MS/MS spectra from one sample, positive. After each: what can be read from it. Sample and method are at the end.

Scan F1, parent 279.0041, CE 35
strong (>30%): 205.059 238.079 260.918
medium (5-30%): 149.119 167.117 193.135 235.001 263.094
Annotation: Reads as inorganic or metal-containing ion. A better scan would help confirm this. Retention 7.6 min.

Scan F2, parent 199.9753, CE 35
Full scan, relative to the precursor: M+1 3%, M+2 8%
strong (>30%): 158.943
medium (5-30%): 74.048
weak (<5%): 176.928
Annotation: Reads as inorganic or metal-containing ion. Retention 7.5 min.

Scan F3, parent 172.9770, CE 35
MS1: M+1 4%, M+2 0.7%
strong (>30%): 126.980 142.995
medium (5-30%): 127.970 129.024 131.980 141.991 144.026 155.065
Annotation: Reads as inorganic or metal-containing ion. A better scan would help confirm this. Retention 7.4 min.

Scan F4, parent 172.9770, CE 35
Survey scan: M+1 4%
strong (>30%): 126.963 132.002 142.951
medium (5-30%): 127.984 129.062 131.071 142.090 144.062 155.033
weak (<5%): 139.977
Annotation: Reads as inorganic or metal-containing ion. A better scan would help confirm this. Retention 7.4 min.

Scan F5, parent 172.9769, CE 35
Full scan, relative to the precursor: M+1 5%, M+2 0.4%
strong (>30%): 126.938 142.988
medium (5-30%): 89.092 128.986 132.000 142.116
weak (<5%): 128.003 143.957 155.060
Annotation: Reads as inorganic or metal-containing ion. A better scan would help confirm this. Retention 7.3 min.

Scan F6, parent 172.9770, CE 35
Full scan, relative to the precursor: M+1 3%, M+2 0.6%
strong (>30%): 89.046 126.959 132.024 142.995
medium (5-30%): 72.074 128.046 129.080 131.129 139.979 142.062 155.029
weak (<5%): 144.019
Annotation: Reads as inorganic or metal-containing ion. A better scan would help confirm this. Retention 7.6 min.

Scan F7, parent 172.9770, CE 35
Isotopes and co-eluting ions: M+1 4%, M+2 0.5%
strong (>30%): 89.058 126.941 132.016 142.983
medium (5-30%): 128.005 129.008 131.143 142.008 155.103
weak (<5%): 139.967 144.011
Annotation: Reads as inorganic or metal-containing ion. A better scan would help confirm this. Retention 7.6 min.

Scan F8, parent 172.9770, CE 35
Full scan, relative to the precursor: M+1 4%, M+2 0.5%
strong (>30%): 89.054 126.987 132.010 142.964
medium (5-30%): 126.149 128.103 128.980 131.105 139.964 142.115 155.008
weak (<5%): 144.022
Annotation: Reads as inorganic or metal-containing ion. Retention 7.5 min.

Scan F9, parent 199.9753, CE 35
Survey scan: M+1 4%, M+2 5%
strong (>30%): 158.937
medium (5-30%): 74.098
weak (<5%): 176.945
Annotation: Reads as inorganic or metal-containing ion. Retention 7.6 min.

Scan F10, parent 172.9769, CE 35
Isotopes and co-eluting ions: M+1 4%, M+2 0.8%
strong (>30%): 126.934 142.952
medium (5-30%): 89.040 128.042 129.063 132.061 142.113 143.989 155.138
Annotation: Reads as inorganic or metal-containing ion. A better scan would help confirm this. Retention 7.3 min.

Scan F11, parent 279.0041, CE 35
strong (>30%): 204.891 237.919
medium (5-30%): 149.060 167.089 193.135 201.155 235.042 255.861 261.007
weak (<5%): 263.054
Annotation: Reads as inorganic or metal-containing ion. A better scan would help confirm this. Retention 7.5 min.

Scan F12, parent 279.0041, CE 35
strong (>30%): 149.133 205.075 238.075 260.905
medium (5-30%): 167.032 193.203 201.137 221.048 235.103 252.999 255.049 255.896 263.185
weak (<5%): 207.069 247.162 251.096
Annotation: Reads as inorganic or metal-containing ion. A better scan would help confirm this. The spectrum may be mixed. Retention 7.5 min.

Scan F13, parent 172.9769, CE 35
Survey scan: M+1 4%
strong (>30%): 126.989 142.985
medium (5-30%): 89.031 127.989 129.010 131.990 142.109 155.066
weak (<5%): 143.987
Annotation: Reads as inorganic or metal-containing ion. Retention 7.2 min.

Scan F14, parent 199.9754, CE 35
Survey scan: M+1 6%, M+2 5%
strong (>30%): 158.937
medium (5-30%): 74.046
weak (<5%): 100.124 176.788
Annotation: Reads as inorganic or metal-containing ion. Retention 7.4 min.

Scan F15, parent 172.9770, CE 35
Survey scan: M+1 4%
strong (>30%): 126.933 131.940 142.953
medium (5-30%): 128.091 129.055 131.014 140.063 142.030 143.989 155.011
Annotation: Reads as inorganic or metal-containing ion. A better scan would help confirm this. Retention 7.5 min.

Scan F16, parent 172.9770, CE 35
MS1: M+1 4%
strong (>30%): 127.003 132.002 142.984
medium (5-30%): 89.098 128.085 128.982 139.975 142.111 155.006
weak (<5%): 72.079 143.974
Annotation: Reads as inorganic or metal-containing ion. A better scan would help confirm this. Retention 7.4 min.

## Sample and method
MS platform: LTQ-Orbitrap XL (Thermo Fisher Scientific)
This injection: a blank or control run
Title: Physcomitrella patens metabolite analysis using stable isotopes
